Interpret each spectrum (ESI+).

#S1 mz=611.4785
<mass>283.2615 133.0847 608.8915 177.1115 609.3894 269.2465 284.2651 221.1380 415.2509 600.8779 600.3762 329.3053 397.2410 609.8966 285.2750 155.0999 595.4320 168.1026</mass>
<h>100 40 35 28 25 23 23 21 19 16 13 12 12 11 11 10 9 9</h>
Ion formula probably C32H67O10+. A better scan would help confirm this. Elutes at 7.3 min.
Annotated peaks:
  133.0847 C6H13O3+
  177.1115 C8H17O4+
  221.1380 C10H21O5+
  269.2465 C17H33O2+
  283.2615 C18H35O2+
  285.2750 C18H37O2+
  329.3053 C20H41O3+
  397.2410 C18H37O9+
  415.2509 C18H39O10+
  595.4320 C31H63O10+ (loss of CH4)
Chance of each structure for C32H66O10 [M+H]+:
  CCCCCCCCCCCCCCOCCOCCOCCOCCOCCOCCOCCOCCOCCO, p=0.26
  CCCCCCCCCCCCOCCCCOCCOCCOCCOCCOCCOCCOCCOCCO, p=0.03
  none of these, p=0.71

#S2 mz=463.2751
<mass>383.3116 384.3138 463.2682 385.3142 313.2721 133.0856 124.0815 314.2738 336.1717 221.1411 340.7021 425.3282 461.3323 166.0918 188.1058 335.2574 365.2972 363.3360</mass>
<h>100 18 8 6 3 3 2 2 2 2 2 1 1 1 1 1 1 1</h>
Tentatively 2-[2-(2-pentadecoxyethoxy)ethoxy]ethyl hydrogen sulfate, CCCCCCCCCCCCCCCOCCOCCOCCOS(=O)(=O)O or a related isomer (C21H44O7S, [M+Na]+). Elutes at 7.8 min.
Annotated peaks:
  383.3116 C21H44NaO4+ (loss of SO3)
  463.2682 C21H44NaO7S+ precursor
Chance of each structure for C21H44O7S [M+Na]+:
  2-[2-(2-pentadecoxyethoxy)ethoxy]ethyl hydrogen sulfate, CCCCCCCCCCCCCCCOCCOCCOCCOS(=O)(=O)O, p=0.53
  none of these, p=0.47

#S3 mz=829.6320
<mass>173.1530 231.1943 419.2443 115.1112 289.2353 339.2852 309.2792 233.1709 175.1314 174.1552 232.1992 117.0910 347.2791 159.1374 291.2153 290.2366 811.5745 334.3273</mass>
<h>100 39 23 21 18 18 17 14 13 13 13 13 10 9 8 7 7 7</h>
Ion C43H89O14+, likely [M+H]+ of C43H88O14; structure open. Class: Organooxygen compounds. Elutes at 7.6 min.
Annotated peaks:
  115.1112 C7H15O+
  117.0910 C6H13O2+
  159.1374 C9H19O2+
  173.1530 C10H21O2+
  175.1314 C9H19O3+
  231.1943 C13H27O3+
  233.1709 C12H25O4+
  289.2353 C16H33O4+
  291.2153 C15H31O5+
  309.2792 C20H37O2+
  339.2852 C21H39O3+
  347.2791 C19H39O5+
  419.2443 C24H35O6+
Chance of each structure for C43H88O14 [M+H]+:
  CCCCOC(C)COC(C)COC(C)COC(C)COC(C)COC(C)COC(C)COC(C)COC(C)COC(C)COC(C)COC(C)COC(C)CO, p=0.18
  CCCCOCC(C)OCC(C)OCC(C)OCC(C)OCC(C)OCC(C)OCC(C)OCC(C)OCC(C)OCC(C)OCC(C)OCC(C)OCC(C)O (in silico), p=0.08
  CCCCOCCCOCCCOCCCOCCCOCCCOCCCOCCCOCCCOCCCOCCCOCCCOCCCOCCCO, p=0.05
  none of these, p=0.69

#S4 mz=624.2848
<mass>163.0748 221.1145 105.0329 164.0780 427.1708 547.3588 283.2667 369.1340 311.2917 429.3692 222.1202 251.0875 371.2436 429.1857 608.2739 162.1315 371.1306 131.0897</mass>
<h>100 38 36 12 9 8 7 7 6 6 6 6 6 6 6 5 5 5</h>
Ion formula probably C34H42NO10+. A better scan would help confirm this. Elutes at 7.0 min.
Annotated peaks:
  105.0329 C7H5O+
  163.0748 C10H11O2+
  221.1145 C13H17O3+
  251.0875 C13H15O5+
  371.1306 C17H23O9+
  427.1708 C24H27O7+

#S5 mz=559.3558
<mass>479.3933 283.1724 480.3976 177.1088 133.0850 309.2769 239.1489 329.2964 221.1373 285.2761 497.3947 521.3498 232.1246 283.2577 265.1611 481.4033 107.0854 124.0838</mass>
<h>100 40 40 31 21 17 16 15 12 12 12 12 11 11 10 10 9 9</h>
Ion formula probably C26H55O10S+. Another ion of the same compound would help confirm this. Elutes at 7.5 min.
Annotated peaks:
  107.0854 C8H11+
  133.0850 C6H13O3+
  221.1373 C10H21O5+
  239.1489 C10H23O6+
  285.2761 C18H37O2+
  479.3933 C26H55O7+ (loss of SO3)

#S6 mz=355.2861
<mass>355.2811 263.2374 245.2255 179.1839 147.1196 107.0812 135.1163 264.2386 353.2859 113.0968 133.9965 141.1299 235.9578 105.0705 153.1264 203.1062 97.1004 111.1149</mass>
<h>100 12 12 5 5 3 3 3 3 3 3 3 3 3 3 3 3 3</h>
A weak lead: MG 18:2, C21H38O4, [M+H]+. Elutes at 7.1 min.

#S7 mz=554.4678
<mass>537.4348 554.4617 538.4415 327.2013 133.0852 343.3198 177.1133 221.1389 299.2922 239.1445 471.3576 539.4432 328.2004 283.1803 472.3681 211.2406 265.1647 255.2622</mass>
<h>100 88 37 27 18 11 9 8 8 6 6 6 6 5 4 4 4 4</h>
Tentatively CCCCCCCCCCCCCCCOCCOCCOCCOCCOCCOCCOCCO or a related isomer (C29H60O8, [M+NH4]+). Elutes at 7.6 min.
Annotated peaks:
  211.2406 C15H31+
  265.1647 C12H25O6+
  299.2922 C19H39O2+
  327.2013 C14H31O8+
  537.4348 C29H61O8+ (loss of NH3)
  554.4617 C29H64NO8+ precursor
Chance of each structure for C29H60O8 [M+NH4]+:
  CCCCCCCCCCCCCCCOCCOCCOCCOCCOCCOCCOCCO, p=0.63
  none of these, p=0.37

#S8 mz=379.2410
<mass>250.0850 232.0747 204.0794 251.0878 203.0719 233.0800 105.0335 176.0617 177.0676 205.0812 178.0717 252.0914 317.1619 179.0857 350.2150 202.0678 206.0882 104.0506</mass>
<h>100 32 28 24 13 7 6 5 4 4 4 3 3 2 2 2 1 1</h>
Likely Octocrylene, CCCCC(CC)COC(=O)C(C#N)=C(c1ccccc1)c1ccccc1 (C24H27NO2, [M+NH4]+). Class: Benzene and substituted derivatives. Elutes at 7.3 min.
Annotated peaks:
  105.0335 C7H5O+
  177.0676 C14H9+
  204.0794 C15H10N+ (*C(C#N)=C(c1ccccc1)c1ccccc1)
  250.0850 C16H12NO2+ (*OC(=O)C(C#N)=C(c1ccccc1)c1ccccc1)
Chance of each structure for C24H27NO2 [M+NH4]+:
  Octocrylene, CCCCC(CC)COC(=O)C(C#N)=C(c1ccccc1)c1ccccc1, p=0.77
  octan-2-yl 2-cyano-3,3-diphenylprop-2-enoate, CCCCCCC(C)OC(=O)C(C#N)=C(c1ccccc1)c1ccccc1, p=0.04
  none of these, p=0.19

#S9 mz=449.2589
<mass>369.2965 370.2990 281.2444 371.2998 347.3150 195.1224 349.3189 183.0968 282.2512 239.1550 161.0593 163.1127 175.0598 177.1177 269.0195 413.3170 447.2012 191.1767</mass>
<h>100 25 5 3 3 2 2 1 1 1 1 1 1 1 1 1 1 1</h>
[M+Na]+ of C20H42O7S; probably 2-[2-(2-tetradecoxyethoxy)ethoxy]ethyl hydrogen sulfate, CCCCCCCCCCCCCCOCCOCCOCCOS(=O)(=O)O or a near isomer. Class: Organic sulfuric acids and derivatives. Elutes at 7.2 min.
Annotated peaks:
  369.2965 C20H42NaO4+ (loss of SO3)
Chance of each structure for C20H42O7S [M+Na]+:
  2-[2-(2-tetradecoxyethoxy)ethoxy]ethyl hydrogen sulfate, CCCCCCCCCCCCCCOCCOCCOCCOS(=O)(=O)O, p=0.78
  none of these, p=0.22

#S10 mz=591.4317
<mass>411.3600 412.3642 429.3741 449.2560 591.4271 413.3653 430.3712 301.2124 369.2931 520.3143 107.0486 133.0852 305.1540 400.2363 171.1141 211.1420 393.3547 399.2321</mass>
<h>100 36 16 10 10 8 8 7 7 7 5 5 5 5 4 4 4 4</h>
Ion C35H59O7+, likely [M+H]+ of C35H58O7; structure open. Elutes at 7.2 min.
Annotated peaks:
  107.0486 C7H7O+
  171.1141 C13H15+
  301.2124 C20H29O2+
  305.1540 C21H21O2+
  399.2321 C21H35O7+
  411.3600 C29H47O+
  429.3741 C29H49O2+
  449.2560 C25H37O7+
  591.4271 C35H59O7+ precursor
Chance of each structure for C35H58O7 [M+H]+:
  CCC(CCC(C)C1CCC2C3C(=O)C=C4CC(OC5OC(CO)C(O)C(O)C5O)CCC4(C)C3CCC12C)C(C)C, p=0.45
  none of these, p=0.55

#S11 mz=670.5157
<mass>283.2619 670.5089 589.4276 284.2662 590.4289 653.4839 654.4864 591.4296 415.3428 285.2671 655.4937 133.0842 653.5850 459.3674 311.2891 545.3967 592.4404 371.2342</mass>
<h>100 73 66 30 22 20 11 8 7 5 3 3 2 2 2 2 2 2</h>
Ion formula probably C34H72NO11+. A better scan would help confirm this. Elutes at 7.6 min.
Annotated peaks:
  283.2619 C18H35O2+
  589.4276 C32H61O9+ (loss of C2H11NO2)
  653.4839 C34H69O11+ (loss of NH3)
  670.5089 C34H72NO11+ precursor

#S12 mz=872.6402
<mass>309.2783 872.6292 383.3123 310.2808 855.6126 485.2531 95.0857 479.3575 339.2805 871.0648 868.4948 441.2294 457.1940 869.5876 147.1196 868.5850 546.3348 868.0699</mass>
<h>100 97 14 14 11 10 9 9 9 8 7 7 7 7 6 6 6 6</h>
Ion formula probably C48H91NO10P+. Elutes at 7.6 min.
Annotated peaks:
  95.0857 C7H11+
  309.2783 C20H37O2+
  383.3123 C23H43O4+
  485.2531 C21H42O10P+
  546.3348 C24H53NO10P+
  855.6126 C48H88O10P+ (loss of NH3)
  872.6292 C48H91NO10P+ precursor

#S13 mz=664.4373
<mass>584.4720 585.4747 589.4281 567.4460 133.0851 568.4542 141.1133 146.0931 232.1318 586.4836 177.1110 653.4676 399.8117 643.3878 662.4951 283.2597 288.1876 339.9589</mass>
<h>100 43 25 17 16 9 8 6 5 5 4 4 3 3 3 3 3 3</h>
Ion formula probably C30H66NO12S+. Elutes at 7.5 min.

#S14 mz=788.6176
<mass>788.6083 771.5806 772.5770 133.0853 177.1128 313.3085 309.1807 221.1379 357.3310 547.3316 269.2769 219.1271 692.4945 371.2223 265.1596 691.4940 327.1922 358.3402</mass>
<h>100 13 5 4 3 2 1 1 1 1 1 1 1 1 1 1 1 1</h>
A weak lead: PC 36:1, C44H86NO8P, [M+H]+. A better scan would help confirm this. Elutes at 7.8 min.
Annotated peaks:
  265.1596 C19H21O+
  313.3085 C20H41O2+
  357.3310 C22H45O3+
  547.3316 C28H52O8P+
  771.5806 C44H84O8P+ (loss of NH3)
  772.5770 C43H83NO8P+ (loss of CH4)
  788.6083 C44H87NO8P+ precursor

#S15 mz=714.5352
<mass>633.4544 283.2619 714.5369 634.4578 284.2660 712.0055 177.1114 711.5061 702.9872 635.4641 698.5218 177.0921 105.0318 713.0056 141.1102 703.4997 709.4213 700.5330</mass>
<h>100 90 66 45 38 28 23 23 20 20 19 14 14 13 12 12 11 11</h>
Tentatively CCCCCCCCCCCCCCCC(=O)OCCOCCOCCOCCOCCOCCOCCOCCOCCOCCO or a related isomer (C36H72O12, [M+NH4]+). Class: Fatty Acyls. A better scan would help confirm this. Elutes at 7.6 min.
Annotated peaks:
  105.0318 C7H5O+
  177.0921 C11H13O2+
  177.1114 C8H17O4+
  283.2619 C18H35O2+
  633.4544 C34H65O10+ (loss of C2H11NO2)
  714.5369 C36H76NO12+ precursor
Chance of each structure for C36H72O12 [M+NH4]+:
  CCCCCCCCCCCCCCCC(=O)OCCOCCOCCOCCOCCOCCOCCOCCOCCOCCO, p=0.67
  none of these, p=0.33

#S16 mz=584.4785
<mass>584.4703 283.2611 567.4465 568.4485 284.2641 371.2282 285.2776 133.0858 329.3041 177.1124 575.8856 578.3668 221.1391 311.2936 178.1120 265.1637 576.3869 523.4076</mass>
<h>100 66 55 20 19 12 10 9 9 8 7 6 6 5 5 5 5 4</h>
Ion C30H66NO9+, likely [M+NH4]+ of C30H62O9; structure open. A better scan would help confirm this. Elutes at 7.3 min.
Annotated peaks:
  133.0858 C6H13O3+
  177.1124 C8H17O4+
  221.1391 C10H21O5+
  265.1637 C12H25O6+
  283.2611 C18H35O2+
  285.2776 C18H37O2+
  311.2936 C20H39O2+
  371.2282 C16H35O9+
  567.4465 C30H63O9+ (loss of NH3)
  584.4703 C30H66NO9+ precursor
Chance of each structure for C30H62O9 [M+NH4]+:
  CCCCCCCCCCCCCCOCCOCCOCCOCCOCCOCCOCCOCCO, p=0.49
  none of these, p=0.51

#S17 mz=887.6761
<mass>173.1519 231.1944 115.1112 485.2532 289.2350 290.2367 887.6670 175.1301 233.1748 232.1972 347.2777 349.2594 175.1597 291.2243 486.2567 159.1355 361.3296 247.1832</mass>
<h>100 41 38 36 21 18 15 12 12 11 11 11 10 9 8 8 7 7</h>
Ion formula probably C46H95O15+. Class: Organooxygen compounds. Elutes at 7.8 min.
Annotated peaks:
  115.1112 C7H15O+
  159.1355 C9H19O2+
  173.1519 C10H21O2+
  175.1301 C9H19O3+
  231.1944 C13H27O3+
  233.1748 C12H25O4+
  289.2350 C16H33O4+
  347.2777 C19H39O5+
  349.2594 C18H37O6+
  361.3296 C21H45O4+
  887.6670 C46H95O15+ precursor
Chance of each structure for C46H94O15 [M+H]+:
  CCCCOCC(C)OCC(C)OCC(C)OCC(C)OCC(C)OCC(C)OCC(C)OCC(C)OCC(C)OCC(C)OCC(C)OCC(C)OCC(C)OCC(C)O, p=0.32
  CCCCOC(C)COC(C)COC(C)COC(C)COC(C)COC(C)COC(C)COC(C)COC(C)COC(C)COC(C)COC(C)COC(C)COC(C)CO, p=0.27
  none of these, p=0.41

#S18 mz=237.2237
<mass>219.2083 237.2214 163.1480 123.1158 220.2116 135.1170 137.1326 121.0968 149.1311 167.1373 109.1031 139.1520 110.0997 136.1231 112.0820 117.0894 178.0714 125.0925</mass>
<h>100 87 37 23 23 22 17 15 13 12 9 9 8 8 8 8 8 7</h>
Ion formula probably C16H29O+. Elutes at 7.2 min.
Annotated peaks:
  123.1158 C9H15+
  135.1170 C10H15+
  137.1326 C10H17+
  149.1311 C11H17+ (loss of C5H12O)
  163.1480 C12H19+ (loss of C4H10O)
  219.2083 C16H27+ (loss of H2O)
  237.2214 C16H29O+ precursor
Chance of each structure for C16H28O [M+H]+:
  Ambroxide, CC1(C)CCCC2(C)C1CCC1(C)OCCC12, p=0.46
  CC(O)C1C2CCC3C2C(C)(C)CCCC31C, p=0.05
  none of these, p=0.49

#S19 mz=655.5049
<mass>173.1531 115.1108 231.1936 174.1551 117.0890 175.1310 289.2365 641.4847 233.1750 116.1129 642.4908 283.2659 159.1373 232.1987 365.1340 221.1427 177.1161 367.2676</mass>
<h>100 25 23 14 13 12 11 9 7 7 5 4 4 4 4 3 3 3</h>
Ion C34H71O11+, likely [M+H]+ of C34H70O11; structure open. Elutes at 6.9 min.
Annotated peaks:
  115.1108 C7H15O+
  117.0890 C6H13O2+
  159.1373 C9H19O2+
  173.1531 C10H21O2+
  175.1310 C9H19O3+
  231.1936 C13H27O3+
  233.1750 C12H25O4+
  289.2365 C16H33O4+
  641.4847 C33H69O11+ (loss of CH2)
Chance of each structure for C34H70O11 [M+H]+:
  CCCCOC(C)COC(C)COC(C)COC(C)COC(C)COC(C)COC(C)COC(C)COC(C)COC(C)CO, p=0.23
  CCCCOCC(C)OCC(C)OCC(C)OCC(C)OCC(C)OCC(C)OCC(C)OCC(C)OCC(C)OCC(C)O (in silico), p=0.06
  none of these, p=0.71

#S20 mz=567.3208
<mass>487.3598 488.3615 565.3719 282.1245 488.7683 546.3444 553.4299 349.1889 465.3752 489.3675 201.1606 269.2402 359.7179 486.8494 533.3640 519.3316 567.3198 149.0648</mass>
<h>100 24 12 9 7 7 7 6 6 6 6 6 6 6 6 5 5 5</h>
Tentatively CCCCCCCCCCCCCOCCOCCOCCOCCOCCOCCOS(=O)(=O)O or a related isomer (C25H52O10S, [M+Na]+). Class: Organic sulfuric acids and derivatives. A better scan would help confirm this. Elutes at 7.0 min.
Annotated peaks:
  487.3598 C25H52NaO7+ (loss of SO3)
  567.3198 C25H52NaO10S+ precursor
Chance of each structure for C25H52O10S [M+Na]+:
  CCCCCCCCCCCCCOCCOCCOCCOCCOCCOCCOS(=O)(=O)O, p=0.59
  none of these, p=0.41

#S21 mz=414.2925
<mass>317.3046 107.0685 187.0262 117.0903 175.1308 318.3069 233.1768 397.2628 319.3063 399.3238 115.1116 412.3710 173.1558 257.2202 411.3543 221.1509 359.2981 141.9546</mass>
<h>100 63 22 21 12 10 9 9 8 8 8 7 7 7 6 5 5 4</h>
Ion C19H44NO6S+, likely [M+NH4]+ of C19H40O6S; structure open. Elutes at 7.6 min.
Annotated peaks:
  107.0685 C4H11O3+
  115.1116 C7H15O+
  117.0903 C6H13O2+
  175.1308 C9H19O3+
  187.0262 C4H11O6S+
  221.1509 C14H21O2+
  317.3046 C19H41O3+ (loss of H3NO3S)
  397.2628 C19H41O6S+ (loss of NH3)
Chance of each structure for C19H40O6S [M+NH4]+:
  2-(2-pentadecoxyethoxy)ethyl hydrogen sulfate, CCCCCCCCCCCCCCCOCCOCCOS(=O)(=O)O, p=0.48
  none of these, p=0.52

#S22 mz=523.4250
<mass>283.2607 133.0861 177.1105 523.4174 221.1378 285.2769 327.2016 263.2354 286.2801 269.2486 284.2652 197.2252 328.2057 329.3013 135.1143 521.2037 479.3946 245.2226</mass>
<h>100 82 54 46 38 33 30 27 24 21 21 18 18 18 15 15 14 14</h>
Ion C28H59O8+, likely [M+H]+ of C28H58O8; structure open. Class: Organooxygen compounds. A better scan would help confirm this. Elutes at 7.3 min.
Annotated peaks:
  135.1143 C10H15+
  197.2252 C14H29+
  245.2226 C18H29+
  263.2354 C18H31O+
  269.2486 C17H33O2+
  283.2607 C18H35O2+
  285.2769 C18H37O2+
  327.2016 C14H31O8+
  329.3013 C20H41O3+
  479.3946 C26H55O7+ (loss of C2H4O)
  523.4174 C28H59O8+ precursor
Chance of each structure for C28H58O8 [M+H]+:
  CCCCCCCCCCCCCCOCCOCCOCCOCCOCCOCCOCCO, p=0.36
  none of these, p=0.64

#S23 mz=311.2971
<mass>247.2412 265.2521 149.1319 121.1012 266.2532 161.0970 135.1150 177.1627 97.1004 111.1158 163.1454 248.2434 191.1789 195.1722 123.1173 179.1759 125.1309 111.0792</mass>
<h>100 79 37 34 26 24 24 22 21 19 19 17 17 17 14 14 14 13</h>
Ion C20H39O2+, likely [M+H]+ of C20H38O2; structure open. Elutes at 7.6 min.
Annotated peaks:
  97.1004 C7H13+
  111.0792 C7H11O+
  111.1158 C8H15+
  121.1012 C9H13+
  123.1173 C9H15+
  125.1309 C9H17+
  135.1150 C10H15+
  149.1319 C11H17+
  163.1454 C12H19+
  195.1722 C13H23O+
  247.2412 C18H31+ (loss of C2H8O2)
  265.2521 C18H33O+ (loss of C2H6O)

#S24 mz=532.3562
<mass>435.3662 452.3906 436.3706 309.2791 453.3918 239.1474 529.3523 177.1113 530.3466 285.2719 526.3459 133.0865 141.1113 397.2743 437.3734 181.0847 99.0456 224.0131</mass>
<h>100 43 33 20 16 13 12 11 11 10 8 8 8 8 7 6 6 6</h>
Ion formula probably C24H54NO9S+. A better scan would help confirm this. Elutes at 7.5 min.

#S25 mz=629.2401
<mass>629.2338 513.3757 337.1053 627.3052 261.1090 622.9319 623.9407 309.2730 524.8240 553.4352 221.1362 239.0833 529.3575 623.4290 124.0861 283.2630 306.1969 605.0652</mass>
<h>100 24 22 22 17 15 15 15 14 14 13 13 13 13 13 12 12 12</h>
Ion formula probably C36H37O10+. Another ion of the same compound would help confirm this. Elutes at 7.0 min.

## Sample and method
Organism or sample type: Homo sapiens
Acquired on: maXis
This injection: material: skin swab
Project: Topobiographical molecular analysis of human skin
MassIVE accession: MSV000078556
